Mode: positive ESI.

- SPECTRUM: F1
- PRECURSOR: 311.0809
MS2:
peak 156.0767 / 100 C6H10N3O2+ (*Nc1cc(OC)nc(OC)n1); peak 156.0117 / 32 C6H6NO2S+ (*S(=O)(=O)c1ccc(N)cc1)
peak 108.0451 / 26 C6H6NO+; peak 311.0789 / 24 C12H15N4O4S+ precursor
peak 245.1019 / 8; peak 218.0220 / 7 C6H8N3O4S+ (*S(=O)(=O)Nc1cc(OC)nc(OC)n1)
peak 155.0682 / 7; peak 173.0579 / 7
peak 92.0492 / 6 C6H6N+ (*c1ccc(N)cc1); peak 157.0772 / 6
peak 154.0609 / 6 C6H8N3O2+ (*Nc1cc(OC)nc(OC)n1); peak 127.0517 / 5
END
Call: Likely Sulfadimethoxine, COc1cc(NS(=O)(=O)c2ccc(N)cc2)nc(OC)n1 (C12H14N4O4S, [M+H]+). Eluted at 283 s.
Structure candidates for C12H14N4O4S [M+H]+, most likely first: Sulfadimethoxine, COc1cc(NS(=O)(=O)c2ccc(N)cc2)nc(OC)n1, p=78%; sulphamoprine, COc1cc(OC)nc(NS(=O)(=O)c2ccc(N)cc2)n1, p=9%; Sulfadoxine, COc1ncnc(NS(=O)(=O)c2ccc(N)cc2)c1OC, p=5%; not listed, p=8%

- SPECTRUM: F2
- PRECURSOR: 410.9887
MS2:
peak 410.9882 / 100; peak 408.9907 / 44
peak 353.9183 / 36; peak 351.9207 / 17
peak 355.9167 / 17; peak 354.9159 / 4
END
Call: Reads as inorganic or metal-containing ion. Eluted at 321 s.

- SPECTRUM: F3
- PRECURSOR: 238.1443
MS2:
peak 178.1222 / 100 C11H16NO+ loss of C2H4O2; peak 109.0659 / 18
peak 136.1119 / 15 C9H14N+; peak 148.0740 / 14
peak 179.1253 / 9; peak 121.0894 / 5
END
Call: C13H20NO3+; most likely C13H19NO3 as [M+H]+. No structure assigned. Eluted at 333 s.

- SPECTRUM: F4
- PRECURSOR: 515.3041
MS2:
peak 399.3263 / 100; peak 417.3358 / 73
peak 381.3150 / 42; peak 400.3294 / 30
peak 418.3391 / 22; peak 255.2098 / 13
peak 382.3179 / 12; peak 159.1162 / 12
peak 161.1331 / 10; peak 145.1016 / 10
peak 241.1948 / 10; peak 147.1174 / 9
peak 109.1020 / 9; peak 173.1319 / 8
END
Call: C27H47O7S+; most likely C27H46O7S as [M+H]+. No structure assigned. Eluted at 345 s.

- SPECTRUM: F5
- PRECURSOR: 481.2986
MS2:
peak 401.3406 / 100 C27H45O2+ loss of SO3; peak 215.1793 / 42 C16H23+
peak 402.3442 / 33; peak 201.1633 / 30 C15H21+
peak 203.1790 / 23 C15H23+; peak 189.1635 / 21 C14H21+
peak 161.1324 / 19 C12H17+; peak 135.1176 / 17 C10H15+
peak 147.1171 / 15 C11H15+; peak 257.2276 / 13
peak 175.1477 / 13 C13H19+; peak 149.1324 / 12 C11H17+
peak 243.2106 / 11 C18H27+; peak 229.1949 / 11 C17H25+
END
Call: C27H45O5S+; most likely C27H48O7S as [M+H-2H2O]+. No structure assigned. Likely class: Steroids and steroid derivatives. Eluted at 363 s.

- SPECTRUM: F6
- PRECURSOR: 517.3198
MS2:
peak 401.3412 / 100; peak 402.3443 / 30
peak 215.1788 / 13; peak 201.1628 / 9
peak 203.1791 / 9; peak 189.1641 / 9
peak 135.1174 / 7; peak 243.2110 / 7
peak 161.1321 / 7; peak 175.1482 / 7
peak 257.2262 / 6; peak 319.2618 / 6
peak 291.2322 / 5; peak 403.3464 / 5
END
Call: C27H49O7S+; most likely C27H48O7S as [M+H]+. No structure assigned. Eluted at 365 s.

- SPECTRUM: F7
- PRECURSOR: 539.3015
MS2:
peak 459.3448 / 100 C27H48NaO4+ loss of SO3; peak 441.3339 / 72 C27H46NaO3+ loss of H2O4S
peak 460.3485 / 31; peak 442.3376 / 21
peak 423.3244 / 8; peak 536.2920 / 7
peak 461.3472 / 5; peak 537.2946 / 5
END
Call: C27H48NaO7S+; most likely C27H48O7S as [M+Na]+. No structure assigned. Likely class: Steroids and steroid derivatives. A better scan would help confirm this. Eluted at 366 s.

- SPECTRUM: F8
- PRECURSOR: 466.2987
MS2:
peak 126.0223 / 100 C2H8NO3S+; peak 466.2979 / 51 C26H44NO4S+ precursor
peak 259.0071 / 33; peak 149.1339 / 25
peak 323.2735 / 24 C24H35+; peak 208.0645 / 21 C7H14NO4S+
peak 341.2826 / 20; peak 187.1494 / 19
peak 189.1633 / 17 C14H21+; peak 135.1154 / 17
peak 260.0143 / 17; peak 324.2804 / 14 C24H36+•
peak 107.0872 / 14; peak 159.1169 / 13 C12H15+
END
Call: [M+H-H2O]+ of C26H45NO5S; probably Taurolithocholic acid, CC(CCC(=O)NCCS(=O)(=O)O)C1CCC2C3CCC4CC(O)CCC4(C)C3CCC12C or a near isomer. A better scan would help confirm this. Eluted at 368 s.

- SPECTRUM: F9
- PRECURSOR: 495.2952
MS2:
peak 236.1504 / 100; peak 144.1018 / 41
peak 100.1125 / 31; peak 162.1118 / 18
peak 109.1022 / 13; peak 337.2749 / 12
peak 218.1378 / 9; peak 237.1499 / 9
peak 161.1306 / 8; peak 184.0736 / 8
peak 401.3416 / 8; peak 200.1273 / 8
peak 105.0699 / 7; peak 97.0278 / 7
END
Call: Tentative composition C27H43O8+. This spectrum alone may not be enough to confirm it. Some main peaks are unassigned, so the spectrum may be mixed. Eluted at 369 s.

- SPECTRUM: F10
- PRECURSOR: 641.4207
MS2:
peak 641.4191 / 100 C42H57O5+ precursor; peak 549.3574 / 93 C35H49O5+ loss of C7H8
peak 221.1532 / 65 C14H21O2+; peak 165.0910 / 49 C10H13O2+
peak 203.1430 / 44 C14H19O+; peak 550.3610 / 36
peak 157.1011 / 35 C12H13+; peak 215.1428 / 34 C15H19O+
peak 159.1168 / 32 C12H15+; peak 171.1162 / 28 C13H15+
peak 149.0962 / 27 C10H13O+; peak 121.1014 / 25 C9H13+
peak 183.1171 / 24 C14H15+; peak 119.0853 / 24 C9H11+
END
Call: The ion is C42H57O5+. Eluted at 394 s.
Structure candidates for C42H58O6 [M+H-H2O]+, most likely first: Fucoxanthin, CC(=O)OC1CC(C)(C)C(=C=CC(C)=CC=CC(C)=CC=CC=C(C)C=CC=C(C)C(=O)CC23OC2(C)CC(O)CC3(C)C)C(C)(O)C1, p=23%; not listed, p=77%

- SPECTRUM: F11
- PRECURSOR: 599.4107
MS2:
peak 221.1532 / 100 C14H21O2+; peak 165.0904 / 60 C10H13O2+
peak 203.1419 / 30; peak 599.4099 / 30 C40H55O4+ precursor
peak 247.1673 / 19; peak 287.2015 / 17 C19H27O2+
peak 222.1574 / 16; peak 157.1015 / 11 C12H13+
peak 427.2868 / 10; peak 163.1119 / 10 C11H15O+
peak 539.3214 / 10; peak 147.0797 / 10 C10H11O+
peak 327.2328 / 9 C22H31O2+; peak 151.0748 / 9 C9H11O2+
END
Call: Tentative composition C40H55O4+. Eluted at 396 s.

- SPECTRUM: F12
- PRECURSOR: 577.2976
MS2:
peak 577.2973 / 100 C29H46NaO10+ precursor; peak 401.2668 / 14 C23H38NaO4+
peak 443.2766 / 3 C25H40NaO5+; peak 402.2671 / 2
peak 351.2530 / 2 C21H35O4+; peak 199.0209 / 1 C6H8NaO6+
peak 352.2550 / 1; peak 575.2731 / 1
END
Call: C29H46NaO10+; most likely C29H46O10 as [M+Na]+. No structure assigned. Eluted at 396 s.

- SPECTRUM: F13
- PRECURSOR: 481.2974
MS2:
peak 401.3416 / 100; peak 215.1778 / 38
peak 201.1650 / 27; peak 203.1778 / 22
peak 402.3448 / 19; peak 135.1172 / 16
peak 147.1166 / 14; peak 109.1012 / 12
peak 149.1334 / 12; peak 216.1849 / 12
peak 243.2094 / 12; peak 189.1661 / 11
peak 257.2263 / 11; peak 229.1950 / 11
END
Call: Losses from the precursor: SO3 to 401.3416. Small ions: 147.1166 C11H15+, 135.1172 C10H15+, 109.1012 C8H13+. Eluted at 401 s.

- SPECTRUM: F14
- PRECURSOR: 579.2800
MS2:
peak 353.2655 / 100 C19H38NaO4+; peak 354.2692 / 20
peak 579.2809 / 14 C25H48NaO11S+ precursor; peak 249.0032 / 13
peak 341.0501 / 12 C9H18NaO10S+; peak 230.9920 / 8
peak 576.3820 / 7; peak 301.1399 / 6
peak 115.0374 / 5 C3H8NaO3+; peak 149.0210 / 5
peak 561.2700 / 4 C25H46NaO10S+ loss of H2O
END
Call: Likely the lipid SQMG 16:0 (C25H48O11S, [M+Na]+). Eluted at 421 s.

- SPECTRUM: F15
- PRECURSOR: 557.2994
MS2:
peak 313.2731 / 100 C19H37O3+; peak 239.2371 / 63 C16H31O+
peak 314.2771 / 21; peak 257.2466 / 16 C16H33O2+
peak 95.0855 / 11 C7H11+; peak 109.1016 / 10 C8H13+
peak 240.2378 / 9; peak 123.1164 / 8 C9H15+
peak 331.2864 / 7; peak 301.1414 / 6
peak 85.1008 / 6 C6H13+; peak 555.3263 / 5
peak 81.0704 / 5 C6H9+; peak 191.0016 / 4 C6H7O5S+
END
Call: A weak lead: SQMG 16:0, C25H48O11S, [M+H]+. Eluted at 424 s.

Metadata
Sample origin: Kyphosus hawaiiensis
MS platform: maXis
Preparation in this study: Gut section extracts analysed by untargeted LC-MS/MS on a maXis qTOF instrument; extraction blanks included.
Setting: farmed
Material: stomach
Treatment: Sargassum diet
Dataset: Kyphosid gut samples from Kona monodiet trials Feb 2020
Keywords: fish, seaweed, digestion, metabolomics
